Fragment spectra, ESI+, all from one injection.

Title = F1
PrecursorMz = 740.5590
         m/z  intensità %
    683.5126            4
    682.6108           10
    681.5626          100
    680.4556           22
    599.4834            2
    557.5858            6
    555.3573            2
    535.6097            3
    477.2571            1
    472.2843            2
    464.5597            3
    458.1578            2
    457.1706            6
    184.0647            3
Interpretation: Ion formula probably C40H80NNaO7P+. This scan alone may not settle the call. It comes off at 53.1 min.

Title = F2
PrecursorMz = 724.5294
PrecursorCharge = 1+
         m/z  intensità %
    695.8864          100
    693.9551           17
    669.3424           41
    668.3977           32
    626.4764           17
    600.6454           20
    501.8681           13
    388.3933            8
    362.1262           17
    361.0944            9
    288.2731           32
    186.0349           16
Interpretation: Composition C41H75NO7P+; not identified further. This scan alone may not settle the call. It comes off at 53.2 min.

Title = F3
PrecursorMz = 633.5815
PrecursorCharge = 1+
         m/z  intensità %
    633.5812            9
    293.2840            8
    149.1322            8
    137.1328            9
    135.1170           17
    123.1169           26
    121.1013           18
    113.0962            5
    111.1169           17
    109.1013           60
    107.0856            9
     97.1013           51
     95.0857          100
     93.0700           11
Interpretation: Ion formula probably C41H77O4+. It comes off at 53.4 min.
Peak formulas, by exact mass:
93.0700 = C7H9+
95.0857 = C7H11+
97.1013 = C7H13+
107.0856 = C8H11+
109.1013 = C8H13+
111.1169 = C8H15+
113.0962 = C7H13O+
121.1013 = C9H13+
123.1169 = C9H15+
135.1170 = C10H15+
137.1328 = C10H17+
149.1322 = C11H17+
293.2840 = C20H37O+
633.5812 = C41H77O4+ precursor

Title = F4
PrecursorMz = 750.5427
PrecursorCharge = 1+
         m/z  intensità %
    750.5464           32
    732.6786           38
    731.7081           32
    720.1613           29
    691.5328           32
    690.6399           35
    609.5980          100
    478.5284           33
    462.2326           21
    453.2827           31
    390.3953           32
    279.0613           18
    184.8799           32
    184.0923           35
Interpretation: Composition C43H77NO7P+; not identified further. This scan alone may not settle the call. Some main peaks are unassigned, so the spectrum may be mixed. It comes off at 53.5 min.

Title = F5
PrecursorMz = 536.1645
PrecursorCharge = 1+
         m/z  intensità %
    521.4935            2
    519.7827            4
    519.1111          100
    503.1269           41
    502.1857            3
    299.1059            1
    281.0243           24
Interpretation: Reads as siloxane background ion. This scan alone may not settle the call. It comes off at 53.7 min.

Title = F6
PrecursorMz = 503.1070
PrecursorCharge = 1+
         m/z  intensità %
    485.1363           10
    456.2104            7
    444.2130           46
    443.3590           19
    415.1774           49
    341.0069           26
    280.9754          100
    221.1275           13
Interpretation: Reads as siloxane background ion. This scan alone may not settle the call. It comes off at 53.7 min.

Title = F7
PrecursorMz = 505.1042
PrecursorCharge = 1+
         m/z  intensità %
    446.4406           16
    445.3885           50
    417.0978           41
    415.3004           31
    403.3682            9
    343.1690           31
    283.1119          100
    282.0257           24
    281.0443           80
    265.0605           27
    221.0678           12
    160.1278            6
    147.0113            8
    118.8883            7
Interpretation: Reads as siloxane background ion. This scan alone may not settle the call. It comes off at 53.8 min.

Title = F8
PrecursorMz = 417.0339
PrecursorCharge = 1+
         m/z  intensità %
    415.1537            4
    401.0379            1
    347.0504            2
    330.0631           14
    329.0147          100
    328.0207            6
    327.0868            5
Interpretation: Reads as inorganic or metal-containing ion. This scan alone may not settle the call. It comes off at 53.8 min.

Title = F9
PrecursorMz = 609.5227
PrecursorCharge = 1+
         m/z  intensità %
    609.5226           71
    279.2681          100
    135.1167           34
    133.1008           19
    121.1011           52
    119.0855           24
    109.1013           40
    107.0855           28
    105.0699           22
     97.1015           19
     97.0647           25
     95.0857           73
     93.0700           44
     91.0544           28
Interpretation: Formula candidates: C41H69O3+, score 0.71; C36H69N2O5+, score 0.24. If right, neutral C41H68O3, [M+H]+. Under C41H69O3+: peaks explained: 279.2681 C19H35O+, 135.1167 C10H15+, 133.1008 C10H13+, 121.1011 C9H13+, 119.0855 C9H11+, 109.1013 C8H13+, 107.0855 C8H11+, 105.0699 C8H9+, 97.1015 C7H13+, 97.0647 C6H9O+, 95.0857 C7H11+, 93.0700 C7H9+, 91.0544 C7H7+. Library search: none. It comes off at 54.0 min.

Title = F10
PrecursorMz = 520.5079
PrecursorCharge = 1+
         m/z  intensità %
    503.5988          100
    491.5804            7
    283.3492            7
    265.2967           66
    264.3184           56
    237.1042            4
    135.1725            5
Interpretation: Composition C34H66NO2+; not identified further. This scan alone may not settle the call. Some main peaks are unassigned, so the spectrum may be mixed. It comes off at 54.3 min.

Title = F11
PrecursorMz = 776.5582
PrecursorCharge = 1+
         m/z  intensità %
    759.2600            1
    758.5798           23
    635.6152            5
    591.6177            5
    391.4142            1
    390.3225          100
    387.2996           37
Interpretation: Composition C45H79NO7P+; not identified further. This scan alone may not settle the call. It comes off at 54.3 min.

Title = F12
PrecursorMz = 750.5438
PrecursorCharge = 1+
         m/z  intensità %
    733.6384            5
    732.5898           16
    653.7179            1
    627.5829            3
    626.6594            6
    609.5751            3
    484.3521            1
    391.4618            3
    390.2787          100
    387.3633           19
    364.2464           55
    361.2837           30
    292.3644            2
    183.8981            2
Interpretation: Ion formula probably C43H77NO7P+. Class: Glycerophospholipids. It comes off at 54.5 min.
Peak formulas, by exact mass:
387.3633 = C27H47O+
390.2787 = C27H36NO+

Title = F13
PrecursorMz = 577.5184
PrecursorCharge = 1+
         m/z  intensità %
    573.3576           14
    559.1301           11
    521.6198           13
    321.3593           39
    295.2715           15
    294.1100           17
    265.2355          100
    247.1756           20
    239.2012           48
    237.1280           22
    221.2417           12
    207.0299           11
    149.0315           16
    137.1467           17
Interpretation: Composition C37H69O4+; not identified further. This scan alone may not settle the call. It comes off at 54.5 min.

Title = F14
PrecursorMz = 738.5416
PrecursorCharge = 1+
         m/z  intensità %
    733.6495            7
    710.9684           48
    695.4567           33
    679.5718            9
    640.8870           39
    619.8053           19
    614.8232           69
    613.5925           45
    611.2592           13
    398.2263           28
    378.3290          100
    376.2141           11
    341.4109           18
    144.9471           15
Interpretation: Composition C42H77NO7P+; not identified further. This scan alone may not settle the call. It comes off at 54.8 min.

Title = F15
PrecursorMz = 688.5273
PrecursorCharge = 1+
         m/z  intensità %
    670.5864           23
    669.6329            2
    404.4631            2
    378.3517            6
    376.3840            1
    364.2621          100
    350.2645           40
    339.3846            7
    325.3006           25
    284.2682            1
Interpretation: Likely formula C38H74NO7P ([M+H]+, ion C38H75NO7P+). This scan alone may not settle the call. It comes off at 54.9 min.

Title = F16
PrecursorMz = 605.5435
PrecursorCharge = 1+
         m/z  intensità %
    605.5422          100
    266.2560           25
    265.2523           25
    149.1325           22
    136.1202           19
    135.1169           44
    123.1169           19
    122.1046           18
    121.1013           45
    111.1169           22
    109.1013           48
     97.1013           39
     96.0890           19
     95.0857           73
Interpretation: By mass alone: 149.1325 C11H17+, 135.1169 C10H15+, 123.1169 C9H15+, 121.1013 C9H13+, 111.1169 C8H15+, 109.1013 C8H13+, 97.1013 C7H13+, 95.0857 C7H11+. No formula scored well. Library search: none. It comes off at 55.1 min.

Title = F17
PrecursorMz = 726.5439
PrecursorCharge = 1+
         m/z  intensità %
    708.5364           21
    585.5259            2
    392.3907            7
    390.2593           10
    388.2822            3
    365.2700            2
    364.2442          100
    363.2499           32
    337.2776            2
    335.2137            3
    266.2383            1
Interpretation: Ion formula probably C41H77NO7P+. It comes off at 55.7 min.

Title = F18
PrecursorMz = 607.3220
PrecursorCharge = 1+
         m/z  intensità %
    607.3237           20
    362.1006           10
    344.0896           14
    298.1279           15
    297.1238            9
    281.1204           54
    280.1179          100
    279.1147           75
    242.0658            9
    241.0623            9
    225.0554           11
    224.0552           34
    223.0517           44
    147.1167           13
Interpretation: Ion formula probably C33H51O6P2+. The selected precursor is its M+2 isotope peak. It comes off at 55.8 min.

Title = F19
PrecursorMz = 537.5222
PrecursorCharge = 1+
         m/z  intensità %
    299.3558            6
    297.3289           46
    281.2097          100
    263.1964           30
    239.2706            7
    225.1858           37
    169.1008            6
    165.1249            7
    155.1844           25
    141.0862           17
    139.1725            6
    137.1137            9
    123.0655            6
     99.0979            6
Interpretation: By mass alone: 169.1008 C13H13+, 123.0655 C4H11O4+. No formula scored well. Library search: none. It comes off at 55.9 min.

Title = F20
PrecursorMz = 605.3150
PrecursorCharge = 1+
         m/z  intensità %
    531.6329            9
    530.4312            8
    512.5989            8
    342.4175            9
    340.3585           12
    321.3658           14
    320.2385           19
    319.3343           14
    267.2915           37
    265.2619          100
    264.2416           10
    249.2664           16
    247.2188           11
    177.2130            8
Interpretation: Composition C33H51O6P2+; not identified further. This scan alone may not settle the call. It comes off at 56.1 min.

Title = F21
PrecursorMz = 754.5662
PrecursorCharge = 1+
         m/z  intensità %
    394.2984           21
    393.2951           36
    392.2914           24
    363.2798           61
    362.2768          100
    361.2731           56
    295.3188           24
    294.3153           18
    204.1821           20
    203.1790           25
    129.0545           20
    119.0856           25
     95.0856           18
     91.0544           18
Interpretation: By mass alone: 129.0545 C6H9O3+, 119.0856 C9H11+, 95.0856 C7H11+, 91.0544 C7H7+. Possible markers: 91.0544 (benzyl or tropylium). No formula scored well. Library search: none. It comes off at 57.0 min.

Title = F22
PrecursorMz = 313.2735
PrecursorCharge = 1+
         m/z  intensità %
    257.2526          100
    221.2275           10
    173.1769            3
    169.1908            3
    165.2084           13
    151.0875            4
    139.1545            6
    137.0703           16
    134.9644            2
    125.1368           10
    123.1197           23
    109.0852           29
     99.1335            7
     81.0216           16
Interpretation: Ion formula probably C19H37O3+. This scan alone may not settle the call. Some main peaks are unassigned, so the spectrum may be mixed. It comes off at 57.3 min.

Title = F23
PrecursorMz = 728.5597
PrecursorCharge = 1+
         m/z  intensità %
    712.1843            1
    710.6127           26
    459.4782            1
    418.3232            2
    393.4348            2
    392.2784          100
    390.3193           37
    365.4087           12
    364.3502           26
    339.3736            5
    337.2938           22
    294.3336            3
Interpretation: Composition C41H79NO7P+; not identified further. This scan alone may not settle the call. It comes off at 57.6 min.

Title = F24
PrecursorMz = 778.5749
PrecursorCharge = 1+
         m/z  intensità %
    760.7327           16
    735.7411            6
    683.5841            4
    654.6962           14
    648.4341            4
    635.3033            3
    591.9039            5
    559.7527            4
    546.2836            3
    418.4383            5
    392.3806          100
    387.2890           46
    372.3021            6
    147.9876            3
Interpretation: Ion formula probably C45H81NO7P+. Some main peaks are unassigned, so the spectrum may be mixed. It comes off at 58.0 min.

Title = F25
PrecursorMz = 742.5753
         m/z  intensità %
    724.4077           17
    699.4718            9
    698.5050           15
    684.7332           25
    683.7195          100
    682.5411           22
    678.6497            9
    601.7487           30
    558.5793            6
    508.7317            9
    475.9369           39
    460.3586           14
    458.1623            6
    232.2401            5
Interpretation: Composition C42H81NO7P+; not identified further. This scan alone may not settle the call. It comes off at 58.1 min.

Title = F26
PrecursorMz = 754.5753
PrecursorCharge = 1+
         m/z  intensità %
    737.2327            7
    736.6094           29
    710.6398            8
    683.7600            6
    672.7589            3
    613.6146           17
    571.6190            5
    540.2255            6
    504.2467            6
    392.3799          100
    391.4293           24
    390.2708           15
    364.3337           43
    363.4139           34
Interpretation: Composition C43H81NO7P+; not identified further. This scan alone may not settle the call. Some main peaks are unassigned, so the spectrum may be mixed. It comes off at 58.1 min.

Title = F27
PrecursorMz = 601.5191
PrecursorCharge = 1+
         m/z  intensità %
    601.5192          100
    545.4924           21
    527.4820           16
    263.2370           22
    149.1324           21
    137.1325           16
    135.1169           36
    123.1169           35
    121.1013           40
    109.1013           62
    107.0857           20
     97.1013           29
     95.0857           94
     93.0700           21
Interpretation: Likely formula C39H70O5 ([M+H-H2O]+, ion C39H69O4+). It comes off at 58.1 min.
Peak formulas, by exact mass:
93.0700 = C7H9+
95.0857 = C7H11+
97.1013 = C7H13+
107.0857 = C8H11+
109.1013 = C8H13+
121.1013 = C9H13+
123.1169 = C9H15+
135.1169 = C10H15+
137.1325 = C10H17+
149.1324 = C11H17+
263.2370 = C18H31O+
527.4820 = C36H63O2+ (C3H6O2 lost)
545.4924 = C36H65O3+ (C3H4O lost)
601.5192 = C39H69O4+ precursor

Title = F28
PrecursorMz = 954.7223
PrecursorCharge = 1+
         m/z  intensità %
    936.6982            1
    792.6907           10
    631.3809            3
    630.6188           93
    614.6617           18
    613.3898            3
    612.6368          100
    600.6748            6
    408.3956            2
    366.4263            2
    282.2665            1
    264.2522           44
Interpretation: Composition C54H100NO12+; not identified further. This scan alone may not settle the call. It comes off at 58.3 min.

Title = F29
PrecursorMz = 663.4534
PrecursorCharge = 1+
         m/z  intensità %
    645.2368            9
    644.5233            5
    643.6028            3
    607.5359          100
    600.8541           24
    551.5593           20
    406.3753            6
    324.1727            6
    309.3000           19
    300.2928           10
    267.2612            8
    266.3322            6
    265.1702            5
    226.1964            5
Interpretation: Composition C42H64O4P+; not identified further. This scan alone may not settle the call. It comes off at 58.3 min.

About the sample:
Organism: Homo sapiens
Acquired on: LTQ Orbitrap Velos
Extract: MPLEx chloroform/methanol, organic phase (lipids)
Material: cultured lung cells, lipid extract
Strain: Calu-3
Method: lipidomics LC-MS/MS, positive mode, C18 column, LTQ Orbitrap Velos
Treatment: mock infection
Time: 36 h
Study: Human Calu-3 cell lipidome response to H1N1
